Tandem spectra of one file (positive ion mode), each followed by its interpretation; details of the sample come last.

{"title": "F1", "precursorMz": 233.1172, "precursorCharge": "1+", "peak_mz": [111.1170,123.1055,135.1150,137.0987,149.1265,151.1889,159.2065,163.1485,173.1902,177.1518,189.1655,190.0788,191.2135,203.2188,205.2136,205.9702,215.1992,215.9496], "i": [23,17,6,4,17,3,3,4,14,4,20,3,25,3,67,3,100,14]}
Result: The ion is C14H17O3+. This scan alone may not settle the call. Some main peaks are unassigned, so the spectrum may be mixed. RT = 5.7 min

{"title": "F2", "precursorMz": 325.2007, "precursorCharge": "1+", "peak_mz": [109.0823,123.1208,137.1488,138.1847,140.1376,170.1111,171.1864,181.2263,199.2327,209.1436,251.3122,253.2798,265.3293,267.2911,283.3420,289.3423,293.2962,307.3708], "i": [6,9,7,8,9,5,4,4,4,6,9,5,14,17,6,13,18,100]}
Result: The ion is C18H29O5+. This scan alone may not settle the call. Some main peaks are unassigned, so the spectrum may be mixed. RT = 5.7 min

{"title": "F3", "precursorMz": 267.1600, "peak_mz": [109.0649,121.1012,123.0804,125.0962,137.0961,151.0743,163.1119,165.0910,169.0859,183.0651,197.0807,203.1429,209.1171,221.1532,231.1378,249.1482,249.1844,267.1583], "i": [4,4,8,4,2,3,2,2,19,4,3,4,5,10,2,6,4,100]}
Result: C15H23O4+; most likely C15H22O4 as [M+H]+. No structure assigned. Estimated probability 0.87. RT = 5.7 min.
Annotated peaks: 267.1583: C15H23O4+ (precursor); 249.1482: C15H21O3+ loss of H2O; 231.1378: C15H19O2+ loss of 2 H2O; 221.1532: C14H21O2+ loss of CH2O2; 209.1171: C12H17O3+ loss of C3H6O; 203.1429: C14H19O+ loss of CH2O2 + H2O; 197.0807: C10H13O4+ loss of C5H10; 183.0651: C9H11O4+ loss of C6H12; 169.0859: C9H13O3+ loss of C6H10O; 165.0910: C10H13O2+ loss of C5H10O2; 163.1119: C11H15O+ loss of C4H8O3; 151.0743: C9H11O2+ loss of C6H12O2; 137.0961: C9H13O+ loss of C6H10O3; 125.0962: C8H13O+ loss of C7H10O3; 123.0804: C8H11O+ loss of C7H12O3; 121.1012: C9H13+ loss of C6H10O4; 109.0649: C7H9O+ loss of C8H14O3

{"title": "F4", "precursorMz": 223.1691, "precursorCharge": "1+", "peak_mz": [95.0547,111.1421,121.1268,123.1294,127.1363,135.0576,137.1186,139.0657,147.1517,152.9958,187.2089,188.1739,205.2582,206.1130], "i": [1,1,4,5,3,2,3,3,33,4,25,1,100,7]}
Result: Best ion formula, uncertain: C14H23O2+. This scan alone may not settle the call. Some main peaks are unassigned, so the spectrum may be mixed. RT = 5.8 min

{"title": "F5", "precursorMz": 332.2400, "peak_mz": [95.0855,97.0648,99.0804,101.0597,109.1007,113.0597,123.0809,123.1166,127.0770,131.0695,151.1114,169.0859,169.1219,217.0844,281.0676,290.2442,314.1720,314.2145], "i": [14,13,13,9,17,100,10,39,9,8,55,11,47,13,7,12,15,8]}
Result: By mass alone: 123.1166 C9H15+, 123.0809 C8H11O+, 109.1007 C8H13+, 95.0855 C7H11+. RT = 5.8 min

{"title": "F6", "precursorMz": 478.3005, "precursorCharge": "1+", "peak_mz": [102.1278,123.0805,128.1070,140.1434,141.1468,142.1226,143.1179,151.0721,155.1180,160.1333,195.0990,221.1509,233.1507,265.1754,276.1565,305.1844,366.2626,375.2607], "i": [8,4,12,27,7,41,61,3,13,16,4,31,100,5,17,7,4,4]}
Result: By mass alone: 140.1434 C9H18N+, 102.1278 C6H16N+. RT = 5.8 min

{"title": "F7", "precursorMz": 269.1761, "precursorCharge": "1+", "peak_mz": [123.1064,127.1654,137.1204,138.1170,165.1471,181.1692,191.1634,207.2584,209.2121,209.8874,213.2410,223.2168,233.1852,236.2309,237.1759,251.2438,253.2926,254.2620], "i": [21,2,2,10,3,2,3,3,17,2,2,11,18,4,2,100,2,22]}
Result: The ion is C15H25O4+. This scan alone may not settle the call. Some main peaks are unassigned, so the spectrum may be mixed. RT = 5.9 min

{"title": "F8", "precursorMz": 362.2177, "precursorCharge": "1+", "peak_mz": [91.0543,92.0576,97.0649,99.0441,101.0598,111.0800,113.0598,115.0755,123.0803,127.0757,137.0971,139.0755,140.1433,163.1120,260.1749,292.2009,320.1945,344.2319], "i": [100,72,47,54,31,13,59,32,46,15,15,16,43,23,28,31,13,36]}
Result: Best ion formula, uncertain: C17H32NO7+. This scan alone may not settle the call. Estimated probability 0.71. RT = 5.9 min.
Annotated peaks: 163.1120: C11H15O+ loss of C6H17NO6; 139.0755: C8H11O2+; 137.0971: C9H13O+; 127.0757: C7H11O2+; 123.0803: C8H11O+; 115.0755: C6H11O2+; 113.0598: C6H9O2+; 111.0800: C7H11O+; 101.0598: C5H9O2+; 99.0441: C5H7O2+; 97.0649: C6H9O+; 91.0543: C7H7+

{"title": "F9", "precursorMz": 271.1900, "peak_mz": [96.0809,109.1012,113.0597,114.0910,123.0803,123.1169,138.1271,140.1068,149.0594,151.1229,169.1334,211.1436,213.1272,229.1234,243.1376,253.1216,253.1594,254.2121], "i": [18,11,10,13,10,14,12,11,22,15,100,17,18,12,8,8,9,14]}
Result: Best ion formula, uncertain: C15H27O4+. This scan alone may not settle the call. RT = 6.0 min

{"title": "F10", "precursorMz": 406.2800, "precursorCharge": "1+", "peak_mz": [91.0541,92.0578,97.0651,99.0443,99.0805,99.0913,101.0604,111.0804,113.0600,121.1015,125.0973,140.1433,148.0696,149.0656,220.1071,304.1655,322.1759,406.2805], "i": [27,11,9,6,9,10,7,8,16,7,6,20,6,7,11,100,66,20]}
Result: By mass alone: 140.1433 C9H18N+, 121.1015 C9H13+, 101.0604 C5H9O2+, 99.0913 C5H11N2+, 91.0541 C7H7+. RT = 6.0 min

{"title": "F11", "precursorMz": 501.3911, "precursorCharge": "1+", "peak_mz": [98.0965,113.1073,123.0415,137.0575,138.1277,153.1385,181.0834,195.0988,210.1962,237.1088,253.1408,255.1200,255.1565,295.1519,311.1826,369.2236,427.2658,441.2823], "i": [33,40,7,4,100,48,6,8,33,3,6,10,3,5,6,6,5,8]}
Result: By mass alone: 153.1385 C9H17N2+, 138.1277 C9H16N+, 113.1073 C6H13N2+, 98.0965 C6H12N+. RT = 6.0 min

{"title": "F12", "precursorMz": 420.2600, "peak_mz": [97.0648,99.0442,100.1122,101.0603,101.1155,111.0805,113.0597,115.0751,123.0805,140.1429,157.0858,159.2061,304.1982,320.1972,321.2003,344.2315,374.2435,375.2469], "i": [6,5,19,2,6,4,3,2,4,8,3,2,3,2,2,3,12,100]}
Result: By mass alone: 140.1429 C9H18N+, 100.1122 C6H14N+. RT = 6.0 min

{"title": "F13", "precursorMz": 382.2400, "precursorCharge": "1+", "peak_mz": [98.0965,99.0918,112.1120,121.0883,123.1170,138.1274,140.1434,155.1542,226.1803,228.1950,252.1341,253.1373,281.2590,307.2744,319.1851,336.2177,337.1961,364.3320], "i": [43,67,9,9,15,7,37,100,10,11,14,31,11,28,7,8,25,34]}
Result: By mass alone: 155.1542 C9H19N2+, 140.1434 C9H18N+, 138.1274 C9H16N+, 123.1170 C9H15+, 112.1120 C7H14N+, 99.0918 C5H11N2+, 98.0965 C6H12N+. RT = 6.0 min

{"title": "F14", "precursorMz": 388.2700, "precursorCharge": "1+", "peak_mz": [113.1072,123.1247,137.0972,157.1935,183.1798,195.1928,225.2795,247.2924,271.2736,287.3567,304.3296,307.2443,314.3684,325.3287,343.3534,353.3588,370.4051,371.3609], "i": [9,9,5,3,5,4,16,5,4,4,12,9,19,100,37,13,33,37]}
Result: By mass alone: 137.0972 C9H13O+, 113.1072 C6H13N2+. RT = 6.1 min

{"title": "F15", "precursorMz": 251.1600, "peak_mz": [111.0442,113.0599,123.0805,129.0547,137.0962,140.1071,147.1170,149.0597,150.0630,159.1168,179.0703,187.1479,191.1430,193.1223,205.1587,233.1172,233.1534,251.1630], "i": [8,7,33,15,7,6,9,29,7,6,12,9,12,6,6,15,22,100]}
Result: No annotation. RT = 6.1 min

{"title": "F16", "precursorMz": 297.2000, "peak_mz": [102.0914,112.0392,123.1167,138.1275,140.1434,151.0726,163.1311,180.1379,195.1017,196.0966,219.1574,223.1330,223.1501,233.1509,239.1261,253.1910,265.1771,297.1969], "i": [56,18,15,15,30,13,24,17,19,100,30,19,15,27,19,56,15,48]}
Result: By mass alone: 140.1434 C9H18N+, 138.1275 C9H16N+, 123.1167 C9H15+. RT = 6.1 min

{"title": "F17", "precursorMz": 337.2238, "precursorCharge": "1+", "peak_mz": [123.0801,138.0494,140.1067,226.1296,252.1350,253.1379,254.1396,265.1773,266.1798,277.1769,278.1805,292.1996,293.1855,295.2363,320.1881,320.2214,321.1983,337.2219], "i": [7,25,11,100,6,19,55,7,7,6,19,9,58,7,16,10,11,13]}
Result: No confident match or formula. RT = 6.1 min

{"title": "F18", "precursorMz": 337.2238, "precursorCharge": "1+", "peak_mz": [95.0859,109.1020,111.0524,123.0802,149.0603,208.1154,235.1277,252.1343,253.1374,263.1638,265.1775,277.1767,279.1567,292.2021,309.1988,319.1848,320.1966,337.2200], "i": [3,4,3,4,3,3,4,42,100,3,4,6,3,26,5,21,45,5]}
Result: Losses from the precursor: NH3 to 320.1966, CH3NO to 292.2021. RT = 6.2 min

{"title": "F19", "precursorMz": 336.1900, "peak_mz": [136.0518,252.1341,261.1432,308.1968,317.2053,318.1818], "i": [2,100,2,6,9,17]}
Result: Ranked ion formulas (unconfirmed): C17H26N3O4+ (score 0.79, explains 81%). Top candidate: [M+H]+ of C17H25N3O4. If C17H26N3O4+: peaks explained: 318.1818 C17H24N3O3+, 308.1968 C16H26N3O3+, 252.1341 C12H18N3O3+. RT = 6.2 min

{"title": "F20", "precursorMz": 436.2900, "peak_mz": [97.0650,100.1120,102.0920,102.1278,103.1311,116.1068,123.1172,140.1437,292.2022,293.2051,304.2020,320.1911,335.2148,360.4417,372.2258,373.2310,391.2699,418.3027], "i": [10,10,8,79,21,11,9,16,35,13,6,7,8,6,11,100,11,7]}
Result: Losses from the precursor: CH3NO to 391.2699. By mass alone: 140.1437 C9H18N+, 123.1172 C9H15+, 102.1278 C6H16N+, 102.0920 C5H12NO+, 100.1120 C6H14N+. RT = 6.2 min

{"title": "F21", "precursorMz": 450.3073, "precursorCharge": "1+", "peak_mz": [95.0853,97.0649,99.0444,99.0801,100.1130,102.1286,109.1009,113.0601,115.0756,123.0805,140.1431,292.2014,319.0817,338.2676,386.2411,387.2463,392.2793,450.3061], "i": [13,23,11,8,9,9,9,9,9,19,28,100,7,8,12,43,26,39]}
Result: By mass alone: 140.1431 C9H18N+, 113.0601 C6H9O2+, 109.1009 C8H13+, 102.1286 C6H16N+, 100.1130 C6H14N+, 95.0853 C7H11+. RT = 6.3 min

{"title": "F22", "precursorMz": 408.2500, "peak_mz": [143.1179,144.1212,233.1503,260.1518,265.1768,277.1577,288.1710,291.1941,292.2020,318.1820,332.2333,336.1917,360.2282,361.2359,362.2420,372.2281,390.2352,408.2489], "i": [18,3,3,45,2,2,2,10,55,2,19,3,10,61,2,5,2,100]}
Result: Ranked ion formulas (unconfirmed): C21H34N3O5+ (score 0.32, explains 90%). RT = 6.3 min

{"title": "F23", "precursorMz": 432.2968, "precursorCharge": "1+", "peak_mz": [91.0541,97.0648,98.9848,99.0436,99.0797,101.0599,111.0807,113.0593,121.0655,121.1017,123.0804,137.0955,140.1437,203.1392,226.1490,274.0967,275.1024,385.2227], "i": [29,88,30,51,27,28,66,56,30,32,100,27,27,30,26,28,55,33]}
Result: By mass alone: 140.1437 C9H18N+, 121.1017 C9H13+, 121.0655 C8H9O+, 91.0541 C7H7+. RT = 6.3 min

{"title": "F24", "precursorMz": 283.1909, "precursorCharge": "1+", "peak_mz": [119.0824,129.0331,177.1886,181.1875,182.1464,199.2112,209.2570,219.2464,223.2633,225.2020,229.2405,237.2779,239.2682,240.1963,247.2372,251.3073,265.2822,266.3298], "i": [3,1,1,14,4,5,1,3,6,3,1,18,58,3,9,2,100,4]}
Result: Best ion formula, uncertain: C16H27O4+. This scan alone may not settle the call. Some main peaks are unassigned, so the spectrum may be mixed. RT = 6.4 min

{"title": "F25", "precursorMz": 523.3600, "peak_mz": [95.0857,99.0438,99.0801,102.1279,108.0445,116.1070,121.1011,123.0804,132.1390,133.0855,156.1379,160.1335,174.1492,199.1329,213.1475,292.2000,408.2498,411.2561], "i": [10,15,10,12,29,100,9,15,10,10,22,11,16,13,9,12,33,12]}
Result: By mass alone: 132.1390 C7H18NO+, 121.1011 C9H13+, 102.1279 C6H16N+, 95.0857 C7H11+. Ranked ion formulas (unconfirmed): C25H51N2O9+ (score 0.08, explains 100%). RT = 6.4 min

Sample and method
Organism or sample type: Homo sapiens
Instrument: LTQ Orbitrap Velos
Preparation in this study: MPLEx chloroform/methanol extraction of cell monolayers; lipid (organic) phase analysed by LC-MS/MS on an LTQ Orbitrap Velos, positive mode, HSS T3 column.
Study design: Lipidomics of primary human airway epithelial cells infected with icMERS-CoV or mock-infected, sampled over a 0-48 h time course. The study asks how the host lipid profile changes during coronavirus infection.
Material: primary human airway epithelial cells
Time: 12 h
Method: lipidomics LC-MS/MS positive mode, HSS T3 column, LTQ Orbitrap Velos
Treatment: mock infection
Data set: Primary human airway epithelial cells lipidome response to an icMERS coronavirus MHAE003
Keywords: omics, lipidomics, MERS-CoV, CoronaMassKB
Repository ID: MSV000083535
